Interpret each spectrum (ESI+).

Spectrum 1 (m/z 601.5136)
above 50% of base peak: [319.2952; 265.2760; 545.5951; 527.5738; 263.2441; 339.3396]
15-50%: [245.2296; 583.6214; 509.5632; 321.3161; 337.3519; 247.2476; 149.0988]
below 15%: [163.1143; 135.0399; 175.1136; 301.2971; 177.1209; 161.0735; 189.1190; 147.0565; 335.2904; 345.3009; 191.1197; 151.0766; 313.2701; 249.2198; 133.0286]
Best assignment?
Tentative composition C39H69O4+. This scan alone may not settle the call. Much of the strong signal is not assigned to this ion. It comes off at 4243 s.

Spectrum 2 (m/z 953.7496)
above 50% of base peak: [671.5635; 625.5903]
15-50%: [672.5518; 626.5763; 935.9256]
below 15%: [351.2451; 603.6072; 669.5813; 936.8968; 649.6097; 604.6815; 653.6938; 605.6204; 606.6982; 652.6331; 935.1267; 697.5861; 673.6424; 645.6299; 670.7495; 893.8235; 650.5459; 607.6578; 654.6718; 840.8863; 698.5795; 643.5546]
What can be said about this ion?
Ion formula C61H102NaO6+; adduct and structure open. This scan alone may not settle the call. It comes off at 4223 s.

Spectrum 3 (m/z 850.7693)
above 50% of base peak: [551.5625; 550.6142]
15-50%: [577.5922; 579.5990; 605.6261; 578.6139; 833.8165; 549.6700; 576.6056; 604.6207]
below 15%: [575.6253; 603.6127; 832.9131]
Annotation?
Tentative composition C53H102NO6+. The selected precursor is its M+2 isotope peak. It comes off at 4229 s.

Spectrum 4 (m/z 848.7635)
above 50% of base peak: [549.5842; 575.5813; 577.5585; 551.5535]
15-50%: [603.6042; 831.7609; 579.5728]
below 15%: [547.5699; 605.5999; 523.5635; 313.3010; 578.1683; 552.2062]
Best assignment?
Tentative composition C53H102NO6+. This scan alone may not settle the call. It comes off at 4254 s.

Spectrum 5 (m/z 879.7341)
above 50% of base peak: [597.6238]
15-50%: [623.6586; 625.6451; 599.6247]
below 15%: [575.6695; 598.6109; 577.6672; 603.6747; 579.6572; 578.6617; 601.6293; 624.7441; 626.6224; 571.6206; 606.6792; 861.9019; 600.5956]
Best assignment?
Ion formula C55H100NaO6+; adduct and structure open. This scan alone may not settle the call. It comes off at 4240 s.

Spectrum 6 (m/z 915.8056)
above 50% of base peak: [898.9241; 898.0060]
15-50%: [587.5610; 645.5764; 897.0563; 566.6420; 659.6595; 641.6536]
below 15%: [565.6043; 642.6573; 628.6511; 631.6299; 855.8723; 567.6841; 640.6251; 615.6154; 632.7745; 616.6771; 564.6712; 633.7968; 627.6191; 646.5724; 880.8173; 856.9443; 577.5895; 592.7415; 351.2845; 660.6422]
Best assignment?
Tentative composition C57H107N2O6+. This ion alone may not settle the call. It comes off at 4241 s.

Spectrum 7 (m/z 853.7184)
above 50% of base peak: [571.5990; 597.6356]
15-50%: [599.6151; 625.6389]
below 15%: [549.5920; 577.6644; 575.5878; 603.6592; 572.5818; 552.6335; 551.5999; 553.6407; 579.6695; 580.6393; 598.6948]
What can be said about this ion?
Ion formula C53H98NaO6+; adduct and structure open. This scan alone may not settle the call. It comes off at 4233 s.

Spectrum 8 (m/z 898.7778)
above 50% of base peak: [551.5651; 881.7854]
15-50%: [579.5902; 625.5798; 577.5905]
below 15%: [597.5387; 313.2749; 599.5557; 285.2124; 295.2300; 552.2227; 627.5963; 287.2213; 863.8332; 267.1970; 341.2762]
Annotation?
Tentative composition C57H104NO6+. It comes off at 4246 s.

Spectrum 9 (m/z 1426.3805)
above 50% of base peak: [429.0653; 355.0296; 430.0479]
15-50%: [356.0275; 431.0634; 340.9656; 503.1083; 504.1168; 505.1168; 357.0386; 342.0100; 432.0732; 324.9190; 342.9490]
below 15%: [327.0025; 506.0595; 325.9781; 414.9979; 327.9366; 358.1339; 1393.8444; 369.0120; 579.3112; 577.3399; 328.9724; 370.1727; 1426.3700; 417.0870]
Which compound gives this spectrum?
Reads as siloxane background ion. This scan alone may not settle the call. Confidence 0.93. It comes off at 4252 s.

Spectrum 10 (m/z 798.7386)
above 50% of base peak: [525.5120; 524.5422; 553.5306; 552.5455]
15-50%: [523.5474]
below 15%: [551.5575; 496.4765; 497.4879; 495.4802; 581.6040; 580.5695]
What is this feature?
Tentative composition C49H98NO6+. The selected precursor is its M+2 isotope peak. It comes off at 4230 s.

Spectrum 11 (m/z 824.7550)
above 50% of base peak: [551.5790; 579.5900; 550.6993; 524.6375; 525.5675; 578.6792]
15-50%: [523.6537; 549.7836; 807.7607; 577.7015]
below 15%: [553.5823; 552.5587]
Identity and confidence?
Tentative composition C51H100NO6+. The selected precursor is its M+2 isotope peak. It comes off at 4222 s.

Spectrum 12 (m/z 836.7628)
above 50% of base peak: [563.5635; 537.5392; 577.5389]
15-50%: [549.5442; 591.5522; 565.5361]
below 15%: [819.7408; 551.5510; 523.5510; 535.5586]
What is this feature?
Tentative composition C52H102NO6+. This scan alone may not settle the call. Confidence 0.84. It comes off at 4246 s.
Peaks:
- 819.7408 C52H99O6+

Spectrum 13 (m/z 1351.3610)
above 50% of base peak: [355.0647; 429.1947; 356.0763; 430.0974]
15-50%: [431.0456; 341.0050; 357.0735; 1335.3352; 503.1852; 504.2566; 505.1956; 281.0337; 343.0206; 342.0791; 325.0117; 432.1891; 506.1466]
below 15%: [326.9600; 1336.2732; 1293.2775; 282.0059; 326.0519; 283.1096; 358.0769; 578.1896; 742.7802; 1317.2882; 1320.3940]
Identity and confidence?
Reads as siloxane background ion. This scan alone may not settle the call. Confidence 0.93. It comes off at 4238 s.

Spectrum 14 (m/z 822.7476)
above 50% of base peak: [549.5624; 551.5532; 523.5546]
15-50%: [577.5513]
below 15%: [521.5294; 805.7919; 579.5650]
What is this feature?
Tentative composition C51H100NO6+. This scan alone may not settle the call. It comes off at 4245 s.

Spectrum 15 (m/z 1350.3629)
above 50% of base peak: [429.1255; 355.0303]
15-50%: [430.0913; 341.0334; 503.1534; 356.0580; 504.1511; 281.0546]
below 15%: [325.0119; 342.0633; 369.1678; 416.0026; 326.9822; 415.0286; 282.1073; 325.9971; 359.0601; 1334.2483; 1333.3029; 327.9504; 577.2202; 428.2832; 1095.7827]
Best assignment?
Reads as siloxane background ion. This scan alone may not settle the call. Confidence 0.93. It comes off at 4234 s.

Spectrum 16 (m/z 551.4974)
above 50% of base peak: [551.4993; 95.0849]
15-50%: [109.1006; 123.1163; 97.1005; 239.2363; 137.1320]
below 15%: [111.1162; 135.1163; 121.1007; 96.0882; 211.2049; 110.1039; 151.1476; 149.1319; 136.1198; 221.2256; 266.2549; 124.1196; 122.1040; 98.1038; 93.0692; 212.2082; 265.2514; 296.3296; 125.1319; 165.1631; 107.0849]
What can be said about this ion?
Tentative composition C35H67O4+. This scan alone may not settle the call. Confidence 0.70. It comes off at 4230 s.
Peaks:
- 93.0692 C7H9+
- 95.0849 C7H11+
- 97.1005 C7H13+
- 107.0849 C8H11+
- 109.1006 C8H13+
- 111.1162 C8H15+
- 121.1007 C9H13+
- 123.1163 C9H15+
- 125.1319 C9H17+
- 135.1163 C10H15+
- 137.1320 C10H17+
- 149.1319 C11H17+
- 151.1476 C11H19+
- 165.1631 C12H21+
- 211.2049 C14H27O+
- 221.2256 C16H29+
- 239.2363 C16H31O+
- 265.2514 C18H33O+
- 551.4993 C35H67O4+ (precursor)

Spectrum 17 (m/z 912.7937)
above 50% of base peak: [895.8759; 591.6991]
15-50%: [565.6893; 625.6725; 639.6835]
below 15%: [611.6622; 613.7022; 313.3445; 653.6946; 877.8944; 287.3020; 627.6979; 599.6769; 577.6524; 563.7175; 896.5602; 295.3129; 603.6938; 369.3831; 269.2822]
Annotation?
Tentative composition C58H106NO6+. It comes off at 4251 s.

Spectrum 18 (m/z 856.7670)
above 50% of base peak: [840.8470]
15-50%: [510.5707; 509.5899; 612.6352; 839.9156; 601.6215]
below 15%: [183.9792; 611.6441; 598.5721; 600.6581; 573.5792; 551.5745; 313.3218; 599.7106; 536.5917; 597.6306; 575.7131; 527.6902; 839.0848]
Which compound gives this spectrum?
Tentative composition C55H102NO5+. This scan alone may not settle the call. Much of the strong signal is not assigned to this ion. It comes off at 4259 s.

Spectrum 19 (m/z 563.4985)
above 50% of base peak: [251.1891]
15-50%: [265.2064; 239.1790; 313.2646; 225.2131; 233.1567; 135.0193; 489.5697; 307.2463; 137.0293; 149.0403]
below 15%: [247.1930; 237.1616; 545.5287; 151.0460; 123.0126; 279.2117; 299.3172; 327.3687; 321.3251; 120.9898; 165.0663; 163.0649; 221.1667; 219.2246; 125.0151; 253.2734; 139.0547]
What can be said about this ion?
Ion formula C36H67O4+; adduct and structure open. This scan alone may not settle the call. It comes off at 4258 s.

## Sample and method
Source: Homo sapiens
Mass spectrometer: LTQ Orbitrap Velos
Time: 0 hours
Method: lipidomics, positive mode
Material: Calu-3 2B4 cells
Treatment: MERS-CoV delta35 mutant infection
Project: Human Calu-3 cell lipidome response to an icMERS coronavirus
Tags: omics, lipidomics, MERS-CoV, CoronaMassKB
